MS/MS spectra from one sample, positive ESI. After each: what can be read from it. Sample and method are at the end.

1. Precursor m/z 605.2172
249.1108: 77
265.1371: 29
267.1501: 60
291.1182: 502
292.1202: 133
293.1352: 51
307.1492: 31
323.1456: 36
335.1536: 31
337.1038: 178 = C18H18NaO5+
338.1088: 39
365.1340: 240
590.2007: 34
605.2175: 999 = C28H38NaO13+ (precursor)
What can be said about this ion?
Likely Lyoniresinol 9'-glucoside, COc1cc(C2c3c(cc(OC)c(O)c3OC)CC(CO)C2COC2OC(CO)C(O)C(O)C2O)cc(OC)c1O or a close isomer (C28H38O13, [M+Na]+). Class: Lignan glycosides. RT 189 s.
Ranked candidates for C28H38O13 [M+Na]+: Lyoniresinol 9'-glucoside, COc1cc(C2c3c(cc(OC)c(O)c3OC)CC(CO)C2COC2OC(CO)C(O)C(O)C2O)cc(OC)c1O, p=72%; Lyoniresinol 9-glucoside, COc1cc(C2c3c(cc(OC)c(O)c3OC)CC(COC3OC(CO)C(O)C(O)C3O)C2CO)cc(OC)c1O, p=3%; not listed, p=25%

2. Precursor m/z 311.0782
92.0497: 192 = C6H6N+
105.0342: 75 = C7H5O+
108.0443: 367 = C6H6NO+
149.0585: 151
154.0598: 99 = C6H8N3O2+ loss of C6H7NO2S
155.0673: 86
156.0102: 473
156.0755: 999 = C6H10N3O2+ loss of C6H5NO2S
157.0778: 72
173.0566: 85 = C6H9N2O4+ loss of C6H6N2S
218.0202: 94
230.0772: 50
245.1023: 138 = C12H13N4O2+ loss of H2O2S
311.0781: 259 = C12H15N4O4S+ (precursor)
What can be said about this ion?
[M+H]+ of C12H14N4O4S; best candidate, uncertain: Sulfadimethoxine, COc1cc(NS(=O)(=O)c2ccc(N)cc2)nc(OC)n1. A better scan would help confirm this. RT 230 s.
Ranked candidates for C12H14N4O4S [M+H]+: Sulfadimethoxine, COc1cc(NS(=O)(=O)c2ccc(N)cc2)nc(OC)n1, p=56%; sulphamoprine, COc1cc(OC)nc(NS(=O)(=O)c2ccc(N)cc2)n1, p=6%; Sulfadoxine, COc1ncnc(NS(=O)(=O)c2ccc(N)cc2)c1OC, p=3%; not listed, p=35%

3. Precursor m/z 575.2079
167.0693: 20
181.0503: 20 = C9H9O4+
233.0788: 26
249.1121: 56
250.1129: 32
251.1200: 17
261.1088: 84 = C13H18NaO4+
265.1411: 51
337.1015: 214 = C18H18NaO5+
363.1278: 18
365.1321: 183
366.1367: 41
495.1512: 32
575.2059: 999 = C27H36NaO12+ (precursor)
Annotation?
Likely Lyoniside, COc1cc(C2c3c(cc(OC)c(O)c3OC)CC(CO)C2COC2OCC(O)C(O)C2O)cc(OC)c1O or a close isomer (C27H36O12, [M+Na]+). A better scan would help confirm this. RT 196 s.
Ranked candidates for C27H36O12 [M+Na]+: Lyoniside, COc1cc(C2c3c(cc(OC)c(O)c3OC)CC(CO)C2COC2OCC(O)C(O)C2O)cc(OC)c1O, p=21%; COc1cc(C2c3c(cc(OC)c(OC4OCC(O)C(O)C4O)c3OC)CC(CO)C2CO)cc(OC)c1O, p=4%; not listed, p=75%

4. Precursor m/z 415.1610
171.0321: 28
173.0587: 71 = C11H9O2+
189.0433: 58
205.0844: 38
209.0475: 67
217.0864: 47 = C13H13O3+ loss of C6H14O7
227.0578: 267 = C10H11O6+ loss of C9H16O4
228.0605: 43
245.0680: 911 = C10H13O7+ loss of C9H14O3
246.0714: 70
263.0776: 999 = C10H15O8+ loss of C9H12O2
264.0816: 91
281.0880: 57 = C10H17O9+ loss of C9H10O
415.1612: 87 = C19H27O10+ (precursor)
What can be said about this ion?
Tentative composition C19H27O10+. May be an in-source fragment. RT 212 s.

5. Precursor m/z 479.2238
107.0486: 999 = C7H7O+
108.0512: 87
121.0656: 55 = C8H9O+
133.0631: 287 = C9H9O+
145.0641: 83 = C10H9O+
147.0797: 182 = C10H11O+
149.0614: 116 = C9H9O2+
161.0933: 74
173.0595: 57 = C11H9O2+
187.1114: 272 = C13H15O+
233.0760: 78
267.1502: 111
281.1517: 263 = C19H21O2+ loss of C6H14O7
477.2545: 50
What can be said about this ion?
[M+H]+ of C25H34O9; a weak lead is OCC1OC(OC(CCc2ccc(O)cc2)CC(O)CCc2ccc(O)cc2)C(O)C(O)C1O or something close to it. RT 219 s.
Ranked candidates for C25H34O9 [M+H]+: OCC1OC(OC(CCc2ccc(O)cc2)CC(O)CCc2ccc(O)cc2)C(O)C(O)C1O, p=24%; not listed, p=76%

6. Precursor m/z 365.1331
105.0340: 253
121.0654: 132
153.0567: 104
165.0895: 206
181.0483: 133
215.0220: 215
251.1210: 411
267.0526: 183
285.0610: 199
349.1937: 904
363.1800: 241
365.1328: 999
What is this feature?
Tentative composition C20H22NaO5+. A better scan would help confirm this. RT 227 s.

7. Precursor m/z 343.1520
105.0339: 869 = C7H5O+
106.0377: 119
107.0844: 62 = C8H11+
133.0991: 62
149.0948: 51 = C10H13O+ loss of C10H10O4
163.0743: 999 = C10H11O2+ loss of C10H12O3
163.1095: 46
164.0772: 64
What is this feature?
[M+H]+ of C20H22O5; best candidate, uncertain: Di(propylene glycol) dibenzoate, CC(COCC(C)OC(=O)c1ccccc1)OC(=O)c1ccccc1. Class: Benzene and substituted derivatives. RT 237 s.
Ranked candidates for C20H22O5 [M+H]+: Di(propylene glycol) dibenzoate, CC(COCC(C)OC(=O)c1ccccc1)OC(=O)c1ccccc1, p=60%; 2-(2-benzoyloxypropoxy)propyl benzoate, CC(COC(=O)c1ccccc1)OCC(C)OC(=O)c1ccccc1, p=11%; 3-(3-benzoyloxypropoxy)propyl benzoate, O=C(OCCCOCCCOC(=O)c1ccccc1)c1ccccc1, p=10%; 2-(1-benzoyloxypropan-2-yloxy)propyl benzoate, CC(COC(=O)c1ccccc1)OC(C)COC(=O)c1ccccc1, p=9%; not listed, p=10%

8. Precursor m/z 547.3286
89.0605: 65 = C4H9O2+
133.0854: 170 = C6H13O3+
233.0776: 175
263.0806: 69
265.1375: 51
267.1541: 258
293.1406: 47 = C16H21O5+
301.0921: 60
305.1311: 42
307.1497: 182
319.1057: 107
337.1020: 999 = C9H21O13+
338.1129: 160
545.2558: 65
Identity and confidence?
Likely dodecaethylene glycol, OCCOCCOCCOCCOCCOCCOCCOCCOCCOCCOCCOCCO (C24H50O13, [M+H]+). Class: Organooxygen compounds. A better scan would help confirm this. RT 200 s.
Ranked candidates for C24H50O13 [M+H]+: dodecaethylene glycol, OCCOCCOCCOCCOCCOCCOCCOCCOCCOCCOCCOCCO, p=71%; not listed, p=29%

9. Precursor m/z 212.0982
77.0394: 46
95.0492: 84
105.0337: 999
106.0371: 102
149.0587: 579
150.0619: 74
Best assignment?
[M+H]+ of C11H14O4; best candidate, uncertain: 2-(2-Hydroxyethoxy)ethyl benzoate, O=C(OCCOCCO)c1ccccc1. Class: Benzene and substituted derivatives. The selected precursor is its M+1 isotope peak. RT 222 s.

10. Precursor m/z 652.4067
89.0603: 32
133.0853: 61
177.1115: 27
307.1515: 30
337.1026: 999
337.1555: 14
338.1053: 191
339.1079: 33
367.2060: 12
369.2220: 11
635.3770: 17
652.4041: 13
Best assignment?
Tentative composition C28H62NO15+. RT 209 s.

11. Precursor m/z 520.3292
89.0596: 529 = C4H9O2+
133.0845: 999 = C6H13O3+
134.0869: 90
177.1107: 262 = C8H17O4+
221.1376: 112 = C10H21O5+
249.1110: 81 = C14H17O4+
267.1549: 80
279.1181: 75
291.1214: 81
337.1037: 277
503.3005: 209
504.3077: 105 = C21H46NO12+ loss of CH4
517.2191: 129
518.2385: 92
Identity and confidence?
Likely undecaethylene glycol, OCCOCCOCCOCCOCCOCCOCCOCCOCCOCCOCCO (C22H46O12, [M+NH4]+). Class: Organooxygen compounds. A better scan would help confirm this. RT 194 s.
Ranked candidates for C22H46O12 [M+NH4]+: undecaethylene glycol, OCCOCCOCCOCCOCCOCCOCCOCCOCCOCCOCCO, p=77%; CCOC(O)COCCOCCOCCOCCOCCOCCOCCOCCOCCO, p=6%; not listed, p=17%

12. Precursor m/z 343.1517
105.0333: 980 = C7H5O+
106.0352: 88
123.0809: 103 = C8H11O+
145.1019: 55 = C11H13+ loss of C9H10O5
149.0565: 50
149.0955: 81 = C10H13O+ loss of C10H10O4
163.0744: 999 = C10H11O2+ loss of C10H12O3
164.0801: 56
178.9993: 68
181.0470: 64
215.0234: 92
229.0739: 53
Annotation?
[M+H]+ of C20H22O5; best candidate, uncertain: Di(propylene glycol) dibenzoate, CC(COCC(C)OC(=O)c1ccccc1)OC(=O)c1ccccc1. Class: Benzene and substituted derivatives. RT 234 s.
Ranked candidates for C20H22O5 [M+H]+: Di(propylene glycol) dibenzoate, CC(COCC(C)OC(=O)c1ccccc1)OC(=O)c1ccccc1, p=59%; 2-(2-benzoyloxypropoxy)propyl benzoate, CC(COC(=O)c1ccccc1)OCC(C)OC(=O)c1ccccc1, p=11%; 3-(3-benzoyloxypropoxy)propyl benzoate, O=C(OCCCOCCCOC(=O)c1ccccc1)c1ccccc1, p=10%; 2-(1-benzoyloxypropan-2-yloxy)propyl benzoate, CC(COC(=O)c1ccccc1)OC(C)COC(=O)c1ccccc1, p=9%; not listed, p=11%

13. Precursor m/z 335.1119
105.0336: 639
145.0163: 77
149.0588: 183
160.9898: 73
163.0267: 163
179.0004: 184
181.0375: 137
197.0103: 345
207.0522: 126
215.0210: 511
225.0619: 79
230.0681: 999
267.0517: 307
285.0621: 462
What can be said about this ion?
Likely metal adduct ion. RT 223 s.

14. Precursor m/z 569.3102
181.0491: 8
233.1178: 7
249.1104: 139
250.1132: 20
251.1202: 8
267.1288: 8
267.1541: 29
307.1493: 8
323.1431: 25
324.1495: 6
329.1210: 5
337.1014: 6 = C9H21O13+
569.3104: 999 = C24H50NaO13+ (precursor)
Annotation?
Likely dodecaethylene glycol, OCCOCCOCCOCCOCCOCCOCCOCCOCCOCCOCCOCCO (C24H50O13, [M+Na]+). This ion alone may not settle the call. RT 199 s.

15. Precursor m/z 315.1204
105.0336: 335 = C7H5O+ benzoyl
106.0374: 26
107.0482: 57 = C7H7O+
133.0994: 11
149.0589: 999 = C9H9O2+ loss of C9H10O3
150.0625: 102
211.0712: 11
What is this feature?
Likely Diethylene glycol dibenzoate, O=C(OCCOCCOC(=O)c1ccccc1)c1ccccc1 (C18H18O5, [M+H]+). A better scan would help confirm this. RT 238 s.
Ranked candidates for C18H18O5 [M+H]+: Diethylene glycol dibenzoate, O=C(OCCOCCOC(=O)c1ccccc1)c1ccccc1, p=80%; not listed, p=20%

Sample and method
Organism: Homo sapiens
MS platform: maXis
Preparation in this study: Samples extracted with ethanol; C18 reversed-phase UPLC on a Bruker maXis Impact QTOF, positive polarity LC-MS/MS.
Material: skin swab
Method: C18 RP-UPLC maXis Impact positive mode
Clinical group: healthy late preterm infant
